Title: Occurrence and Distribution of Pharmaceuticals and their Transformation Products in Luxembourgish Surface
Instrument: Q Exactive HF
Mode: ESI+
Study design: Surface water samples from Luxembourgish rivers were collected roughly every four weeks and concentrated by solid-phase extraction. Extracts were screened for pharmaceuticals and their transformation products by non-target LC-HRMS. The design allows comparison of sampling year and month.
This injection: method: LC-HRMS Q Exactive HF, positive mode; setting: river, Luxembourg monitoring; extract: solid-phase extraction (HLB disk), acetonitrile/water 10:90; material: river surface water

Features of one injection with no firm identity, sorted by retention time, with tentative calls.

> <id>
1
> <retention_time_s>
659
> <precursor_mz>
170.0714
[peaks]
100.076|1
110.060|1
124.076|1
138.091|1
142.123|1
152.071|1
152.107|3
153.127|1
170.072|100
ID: No formula scored well. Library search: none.

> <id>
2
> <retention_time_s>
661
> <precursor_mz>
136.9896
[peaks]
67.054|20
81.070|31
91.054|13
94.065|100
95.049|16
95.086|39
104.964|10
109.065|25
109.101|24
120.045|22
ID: Precursor loses CH4O to 104.964. No formula scored well. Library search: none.

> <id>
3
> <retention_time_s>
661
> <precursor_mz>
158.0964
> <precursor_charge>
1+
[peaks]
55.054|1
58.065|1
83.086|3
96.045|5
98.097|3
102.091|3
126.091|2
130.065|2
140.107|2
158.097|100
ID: Best ion formula, uncertain: C11H12N+.

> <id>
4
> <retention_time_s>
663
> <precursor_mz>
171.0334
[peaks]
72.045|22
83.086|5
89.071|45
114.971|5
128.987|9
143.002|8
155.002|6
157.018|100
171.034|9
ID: Likely calcium adduct ion: CaC7H10NNa+. Confidence 0.72.

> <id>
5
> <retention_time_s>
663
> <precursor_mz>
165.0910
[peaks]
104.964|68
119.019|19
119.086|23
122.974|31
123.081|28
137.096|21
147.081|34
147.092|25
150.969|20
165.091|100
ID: Ion formula C10H13O2+; adduct and structure open.

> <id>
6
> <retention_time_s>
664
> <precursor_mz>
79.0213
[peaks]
61.011|21 = C2H5S+
62.019|5
62.990|2
63.998|61
79.021|100 = precursor
ID: Best structure, with high confidence: Dimethyl sulfoxide, C[S+](C)[O-] (C2H6OS, [M+H]+). Confidence 0.90.
Chance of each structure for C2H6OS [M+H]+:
90% Dimethyl sulfoxide, C[S+](C)[O-]
10% not listed

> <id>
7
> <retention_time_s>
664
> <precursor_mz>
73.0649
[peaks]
53.039|3
55.055|100 = C4H7+
58.042|4
73.065|52 = precursor
ID: C4H9O+; most likely C4H8O as [M+H]+. No structure assigned. Likely class: Organooxygen compounds. Confidence 0.95.
Chance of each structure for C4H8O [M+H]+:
47% Butanone, CCC(C)=O
11% 2-methylpropanal, CC(C)C=O
42% not listed

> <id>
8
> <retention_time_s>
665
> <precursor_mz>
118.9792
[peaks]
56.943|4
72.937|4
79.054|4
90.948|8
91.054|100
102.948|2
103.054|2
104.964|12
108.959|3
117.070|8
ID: No formula scored well. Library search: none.
